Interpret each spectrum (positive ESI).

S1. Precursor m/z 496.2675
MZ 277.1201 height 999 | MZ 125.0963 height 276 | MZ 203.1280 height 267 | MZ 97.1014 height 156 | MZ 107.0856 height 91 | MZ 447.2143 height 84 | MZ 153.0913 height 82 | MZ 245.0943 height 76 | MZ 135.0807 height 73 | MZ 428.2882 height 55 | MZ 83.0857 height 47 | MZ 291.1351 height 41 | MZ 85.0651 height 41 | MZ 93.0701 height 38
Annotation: Ion C23H43ClNO8+, likely [M+NH4]+ of C23H39ClO8; structure open. Class: Carboxylic acids and derivatives. Retention time: 10.7 min.
Peak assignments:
- 447.2143 C22H36ClO7+
- 291.1351 C14H24ClO4+
- 277.1201 C13H22ClO4+
- 245.0943 C12H18ClO3+
- 203.1280 C10H19O4+
- 153.0913 C9H13O2+
- 135.0807 C9H11O+
- 125.0963 C8H13O+
- 107.0856 C8H11+
- 97.1014 C7H13+
- 85.0651 C5H9O+
- 83.0857 C6H11+

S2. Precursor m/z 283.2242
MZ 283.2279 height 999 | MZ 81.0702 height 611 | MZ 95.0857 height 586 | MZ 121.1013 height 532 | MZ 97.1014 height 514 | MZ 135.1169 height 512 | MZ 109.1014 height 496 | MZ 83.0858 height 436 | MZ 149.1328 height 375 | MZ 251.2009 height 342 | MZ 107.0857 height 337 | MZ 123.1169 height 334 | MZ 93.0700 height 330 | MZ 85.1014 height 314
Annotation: Fragments with one fitting formula: 85.1014 C6H13+, 83.0858 C6H11+, 81.0702 C6H9+. Formula: undetermined. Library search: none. Retention time: 10.7 min.

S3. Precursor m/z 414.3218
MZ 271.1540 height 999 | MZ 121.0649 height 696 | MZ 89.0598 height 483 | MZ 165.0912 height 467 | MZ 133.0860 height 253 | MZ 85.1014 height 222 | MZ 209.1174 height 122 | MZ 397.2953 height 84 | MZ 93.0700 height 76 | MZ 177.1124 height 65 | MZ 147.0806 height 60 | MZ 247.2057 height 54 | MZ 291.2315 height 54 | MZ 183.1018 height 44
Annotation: Ion C23H44NO5+, likely [M+NH4]+ of C23H40O5; structure open. Retention time: 10.7 min.
Structure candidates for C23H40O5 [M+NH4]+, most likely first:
- 30% CCCCCCC(C)(C)c1ccc(OCCOCCOCCOCCO)cc1
- 70% something else
Peak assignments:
- 397.2953 C23H41O5+
- 271.1540 C14H23O5+
- 209.1174 C12H17O3+
- 183.1018 C10H15O3+
- 165.0912 C10H13O2+
- 147.0806 C10H11O+
- 121.0649 C8H9O+
- 93.0700 C7H9+
- 85.1014 C6H13+

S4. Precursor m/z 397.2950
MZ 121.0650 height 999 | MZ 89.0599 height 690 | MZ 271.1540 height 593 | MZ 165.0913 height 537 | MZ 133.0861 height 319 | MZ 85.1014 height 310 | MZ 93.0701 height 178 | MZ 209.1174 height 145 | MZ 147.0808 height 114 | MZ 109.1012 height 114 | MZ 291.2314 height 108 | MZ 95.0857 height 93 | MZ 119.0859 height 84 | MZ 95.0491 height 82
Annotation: [M+H]+ of C23H40O5; a weak lead is nonoxynol 4, CCCCCCCCCc1ccc(OCCOCCOCCOCCO)cc1 or something close to it. Retention time: 10.7 min.
Structure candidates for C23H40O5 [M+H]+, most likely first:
- 25% CCCCCCC(C)(C)c1ccc(OCCOCCOCCOCCO)cc1
- 19% nonoxynol 4, CCCCCCCCCc1ccc(OCCOCCOCCOCCO)cc1
- 56% something else
Peak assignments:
- 291.2314 C19H31O2+
- 271.1540 C14H23O5+
- 209.1174 C12H17O3+
- 165.0913 C10H13O2+
- 147.0808 C10H11O+
- 121.0650 C8H9O+
- 119.0859 C9H11+
- 109.1012 C8H13+
- 95.0857 C7H11+
- 95.0491 C6H7O+
- 93.0701 C7H9+
- 85.1014 C6H13+

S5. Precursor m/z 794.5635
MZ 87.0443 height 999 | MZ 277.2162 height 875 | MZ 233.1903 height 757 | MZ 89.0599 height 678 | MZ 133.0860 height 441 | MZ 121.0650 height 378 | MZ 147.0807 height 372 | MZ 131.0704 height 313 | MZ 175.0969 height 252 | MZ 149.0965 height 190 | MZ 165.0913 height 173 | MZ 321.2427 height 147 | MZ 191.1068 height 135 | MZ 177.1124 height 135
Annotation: Ion C41H80NO13+, likely [M+NH4]+ of C41H76O13; structure open. Retention time: 10.7 min.
Peak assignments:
- 321.2427 C20H33O3+
- 277.2162 C18H29O2+
- 233.1903 C16H25O+
- 191.1068 C12H15O2+
- 177.1124 C8H17O4+
- 175.0969 C8H15O4+
- 165.0913 C10H13O2+
- 149.0965 C10H13O+
- 147.0807 C10H11O+
- 133.0860 C6H13O3+
- 131.0704 C6H11O3+
- 121.0650 C8H9O+
- 89.0599 C4H9O2+
- 87.0443 C4H7O2+

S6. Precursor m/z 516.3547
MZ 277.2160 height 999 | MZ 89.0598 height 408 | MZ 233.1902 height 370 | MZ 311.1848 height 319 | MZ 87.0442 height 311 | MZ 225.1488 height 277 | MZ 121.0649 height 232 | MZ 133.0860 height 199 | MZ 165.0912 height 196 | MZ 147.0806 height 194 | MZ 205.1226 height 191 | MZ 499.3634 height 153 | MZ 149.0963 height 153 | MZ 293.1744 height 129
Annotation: Ion formula probably C24H54NO8S+. The call may need more than this one scan. Retention time: 10.7 min.
Peak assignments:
- 277.2160 C18H29O2+
- 233.1902 C16H25O+
- 225.1488 C13H21O3+
- 205.1226 C13H17O2+
- 165.0912 C10H13O2+
- 149.0963 C10H13O+
- 147.0806 C10H11O+
- 133.0860 C6H13O3+
- 121.0649 C8H9O+
- 89.0598 C4H9O2+
- 87.0442 C4H7O2+

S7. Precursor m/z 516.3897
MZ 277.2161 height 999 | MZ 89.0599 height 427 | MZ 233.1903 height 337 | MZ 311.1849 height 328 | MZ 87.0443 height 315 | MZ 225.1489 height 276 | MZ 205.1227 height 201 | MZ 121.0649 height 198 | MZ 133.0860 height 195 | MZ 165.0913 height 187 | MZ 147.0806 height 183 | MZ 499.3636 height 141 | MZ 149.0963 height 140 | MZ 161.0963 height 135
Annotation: Ion C28H54NO7+, likely [M+NH4]+ of C28H50O7; structure open. Retention time: 10.7 min.
Structure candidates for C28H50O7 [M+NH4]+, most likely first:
- 7% CCOCCOCCOCCOCCOCCOCCOc1ccc(C(C)(C)CC(C)(C)C)cc1 (in silico)
- 4% CCCCCCCCCCc1ccc(OCCOCCOCCOCCOCCOCCO)cc1
- 89% something else
Peak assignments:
- 499.3636 C28H51O7+
- 277.2161 C18H29O2+
- 233.1903 C16H25O+
- 225.1489 C13H21O3+
- 205.1227 C13H17O2+
- 165.0913 C10H13O2+
- 161.0963 C11H13O+
- 149.0963 C10H13O+
- 147.0806 C10H11O+
- 121.0649 C8H9O+
- 87.0443 C4H7O2+

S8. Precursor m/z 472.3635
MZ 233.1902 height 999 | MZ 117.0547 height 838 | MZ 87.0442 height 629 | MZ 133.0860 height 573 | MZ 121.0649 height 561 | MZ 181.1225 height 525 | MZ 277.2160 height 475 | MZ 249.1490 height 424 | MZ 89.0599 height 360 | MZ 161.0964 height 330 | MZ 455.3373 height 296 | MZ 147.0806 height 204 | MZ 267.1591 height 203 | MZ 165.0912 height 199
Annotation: [M+NH4]+ of C26H46O6; a weak lead is CCOCCOCCOCCOCCOCCOc1ccc(C(C)(C)CC(C)(C)C)cc1 or something close to it. Retention time: 10.7 min.
Structure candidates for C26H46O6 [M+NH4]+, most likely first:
- 18% CCOCCOCCOCCOCCOCCOc1ccc(C(C)(C)CC(C)(C)C)cc1
- 11% CCC(C)(C)c1ccc(OCCOCCOCCOCCOCCO)c(C(C)(C)CC)c1
- 71% something else
Peak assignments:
- 455.3373 C26H47O6+
- 249.1490 C15H21O3+
- 233.1902 C16H25O+
- 181.1225 C11H17O2+
- 165.0912 C10H13O2+
- 161.0964 C11H13O+
- 147.0806 C10H11O+
- 121.0649 C8H9O+
- 117.0547 C5H9O3+
- 87.0442 C4H7O2+

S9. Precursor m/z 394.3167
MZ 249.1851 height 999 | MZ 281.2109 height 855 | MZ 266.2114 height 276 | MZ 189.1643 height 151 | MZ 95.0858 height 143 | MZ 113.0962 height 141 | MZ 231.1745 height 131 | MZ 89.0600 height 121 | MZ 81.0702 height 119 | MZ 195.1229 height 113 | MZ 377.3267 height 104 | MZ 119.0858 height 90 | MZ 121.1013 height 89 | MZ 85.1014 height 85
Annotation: Ion C20H44NO6+, likely [M+NH4]+ of C20H40O6; structure open. This scan alone may not settle the call. Retention time: 10.8 min.
Structure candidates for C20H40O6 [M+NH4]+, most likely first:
- 30% 2-[2-[2-(2-dodecoxyethoxy)ethoxy]ethoxy]acetic acid, CCCCCCCCCCCCOCCOCCOCCOCC(=O)O
- 70% something else
Peak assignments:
- 281.2109 C17H29O3+
- 195.1229 C8H19O5+
- 189.1643 C14H21+
- 121.1013 C9H13+
- 119.0858 C9H11+
- 113.0962 C7H13O+
- 95.0858 C7H11+
- 89.0600 C4H9O2+
- 85.1014 C6H13+
- 81.0702 C6H9+

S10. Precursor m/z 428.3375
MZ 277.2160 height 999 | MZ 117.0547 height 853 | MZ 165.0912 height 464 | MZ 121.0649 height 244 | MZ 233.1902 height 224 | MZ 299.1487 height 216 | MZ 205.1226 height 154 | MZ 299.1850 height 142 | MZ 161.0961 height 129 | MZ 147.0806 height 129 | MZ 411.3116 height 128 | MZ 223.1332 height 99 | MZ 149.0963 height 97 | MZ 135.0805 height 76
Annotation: Ion formula probably C24H46NO5+. This scan alone may not settle the call. Retention time: 10.8 min.
Peak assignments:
- 411.3116 C24H43O5+
- 299.1850 C16H27O5+
- 233.1902 C16H25O+
- 223.1332 C13H19O3+
- 205.1226 C13H17O2+
- 165.0912 C10H13O2+
- 161.0961 C11H13O+
- 149.0963 C10H13O+
- 147.0806 C10H11O+
- 135.0805 C9H11O+
- 121.0649 C8H9O+
- 117.0547 C5H9O3+

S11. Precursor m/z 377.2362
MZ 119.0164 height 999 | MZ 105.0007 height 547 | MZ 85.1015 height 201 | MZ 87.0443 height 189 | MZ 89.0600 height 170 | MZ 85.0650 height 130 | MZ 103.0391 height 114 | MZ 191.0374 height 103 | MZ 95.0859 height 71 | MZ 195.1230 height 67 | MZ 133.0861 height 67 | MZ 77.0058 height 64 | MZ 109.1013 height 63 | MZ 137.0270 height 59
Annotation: Ion C19H37O5S+, likely [M+H]+ of C19H36O5S; structure open. Class: Carboxylic acids and derivatives. This scan alone may not settle the call. Retention time: 10.8 min.
Peak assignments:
- 195.1230 C8H19O5+
- 191.0374 C7H11O4S+
- 137.0270 C4H9O3S+
- 119.0164 C4H7O2S+
- 109.1013 C8H13+
- 105.0007 C3H5O2S+
- 103.0391 C4H7O3+
- 95.0859 C7H11+
- 87.0443 C4H7O2+
- 85.1015 C6H13+
- 85.0650 C5H9O+
- 77.0058 C2H5OS+

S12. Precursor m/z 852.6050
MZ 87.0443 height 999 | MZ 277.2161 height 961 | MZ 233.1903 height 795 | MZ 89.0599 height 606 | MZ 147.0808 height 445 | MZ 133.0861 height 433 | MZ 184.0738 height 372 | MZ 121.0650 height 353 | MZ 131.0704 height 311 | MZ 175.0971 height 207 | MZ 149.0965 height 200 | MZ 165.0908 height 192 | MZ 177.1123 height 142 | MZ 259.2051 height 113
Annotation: Fragments with one fitting formula: 149.0965 C10H13O+, 133.0861 C6H13O3+, 131.0704 C6H11O3+, 121.0650 C8H9O+, 89.0599 C4H9O2+, 87.0443 C4H7O2+. Formula: undetermined. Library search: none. Retention time: 10.8 min.

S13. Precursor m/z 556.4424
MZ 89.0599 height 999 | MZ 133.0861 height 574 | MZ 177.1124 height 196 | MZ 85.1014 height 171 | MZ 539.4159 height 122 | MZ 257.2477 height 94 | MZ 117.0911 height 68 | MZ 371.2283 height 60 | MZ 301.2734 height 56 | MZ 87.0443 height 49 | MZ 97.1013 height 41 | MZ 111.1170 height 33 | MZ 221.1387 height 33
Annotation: [M+NH4]+ of C28H58O9; a weak lead is Octaethylene glycol monododecyl ether, CCCCCCCCCCCCOCCOCCOCCOCCOCCOCCOCCOCCO or something close to it. Class: Organooxygen compounds. Retention time: 10.9 min.
Structure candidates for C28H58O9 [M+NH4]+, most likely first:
- 58% Octaethylene glycol monododecyl ether, CCCCCCCCCCCCOCCOCCOCCOCCOCCOCCOCCOCCO
- 42% something else
Peak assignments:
- 539.4159 C28H59O9+
- 371.2283 C16H35O9+
- 301.2734 C18H37O3+
- 257.2477 C16H33O2+
- 177.1124 C8H17O4+
- 133.0861 C6H13O3+
- 117.0911 C6H13O2+
- 97.1013 C7H13+
- 89.0599 C4H9O2+
- 87.0443 C4H7O2+
- 85.1014 C6H13+

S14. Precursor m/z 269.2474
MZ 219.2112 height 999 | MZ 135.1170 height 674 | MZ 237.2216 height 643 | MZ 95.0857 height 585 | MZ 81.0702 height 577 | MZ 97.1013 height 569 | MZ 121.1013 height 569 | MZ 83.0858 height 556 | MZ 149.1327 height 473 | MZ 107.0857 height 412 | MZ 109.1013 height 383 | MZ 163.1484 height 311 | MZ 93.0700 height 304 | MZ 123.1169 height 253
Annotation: The ion is C17H33O2+. Class: Fatty Acyls. Retention time: 10.9 min.
Peak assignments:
- 237.2216 C16H29O+
- 219.2112 C16H27+
- 135.1170 C10H15+
- 123.1169 C9H15+
- 121.1013 C9H13+
- 109.1013 C8H13+
- 107.0857 C8H11+
- 97.1013 C7H13+
- 95.0857 C7H11+
- 93.0700 C7H9+
- 83.0858 C6H11+
- 81.0702 C6H9+

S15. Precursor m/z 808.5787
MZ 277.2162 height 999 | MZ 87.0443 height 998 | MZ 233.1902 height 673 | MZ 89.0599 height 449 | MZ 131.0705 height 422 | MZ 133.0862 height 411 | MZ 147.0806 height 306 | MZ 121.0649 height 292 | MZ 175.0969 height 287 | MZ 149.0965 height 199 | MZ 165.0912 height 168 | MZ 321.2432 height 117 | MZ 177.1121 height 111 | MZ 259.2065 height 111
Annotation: Ion C42H82NO13+, likely [M+NH4]+ of C42H78O13; structure open. Retention time: 10.9 min.
Structure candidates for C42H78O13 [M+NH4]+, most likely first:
- 7% CCCCCCCCc1ccc(OCCOCCOCCOCCOCCOCCOCCOCCOCCOCCOCCOCCOCCCC)cc1
- 3% CC(C)CCCCC(CC(C)C)c1ccc(OCCOCCOCCOCCOCCOCCOCCOCCOCCOCCOCCOCCO)cc1
- 90% something else
Peak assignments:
- 321.2432 C20H33O3+
- 277.2162 C18H29O2+
- 259.2065 C18H27O+
- 233.1902 C16H25O+
- 177.1121 C8H17O4+
- 175.0969 C8H15O4+
- 165.0912 C10H13O2+
- 149.0965 C10H13O+
- 147.0806 C10H11O+
- 133.0862 C6H13O3+
- 131.0705 C6H11O3+
- 121.0649 C8H9O+
- 89.0599 C4H9O2+
- 87.0443 C4H7O2+

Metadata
Source given for the study: environmental samples
Acquired on: Q-Exactive
Preparation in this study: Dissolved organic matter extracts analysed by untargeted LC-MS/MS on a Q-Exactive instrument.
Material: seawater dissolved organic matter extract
Method: Q-Exactive LC-MS/MS
Title: DOM Scripps Pier - 02162016
